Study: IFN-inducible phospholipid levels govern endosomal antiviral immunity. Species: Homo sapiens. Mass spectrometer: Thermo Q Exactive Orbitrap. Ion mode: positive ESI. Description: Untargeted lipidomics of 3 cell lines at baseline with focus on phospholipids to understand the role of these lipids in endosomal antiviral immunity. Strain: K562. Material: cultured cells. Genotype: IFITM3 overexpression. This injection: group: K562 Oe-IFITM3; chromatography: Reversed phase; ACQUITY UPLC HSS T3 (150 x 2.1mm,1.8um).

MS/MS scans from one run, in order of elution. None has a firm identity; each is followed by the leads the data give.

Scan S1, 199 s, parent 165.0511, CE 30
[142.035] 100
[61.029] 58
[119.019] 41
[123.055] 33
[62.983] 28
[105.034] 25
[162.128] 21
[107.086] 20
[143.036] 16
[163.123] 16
Likely magnesium adduct ion: MgC6H9N2O2+. This scan alone may not settle the call. Estimated probability 0.92. The spectrum may be mixed.

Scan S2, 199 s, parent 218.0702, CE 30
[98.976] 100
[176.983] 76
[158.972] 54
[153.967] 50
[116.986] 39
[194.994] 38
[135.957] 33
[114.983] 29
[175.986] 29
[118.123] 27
Unassigned. The spectrum may be mixed.

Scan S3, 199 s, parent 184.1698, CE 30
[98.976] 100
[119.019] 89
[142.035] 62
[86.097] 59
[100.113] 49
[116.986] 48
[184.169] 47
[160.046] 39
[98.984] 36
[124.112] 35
Low-mass fragments fit 124.112 C8H14N+, 100.113 C6H14N+, 86.097 C5H12N+. Commonly read as 86.097 (leucine or isoleucine immonium), though other structures fit. The spectrum may be mixed.
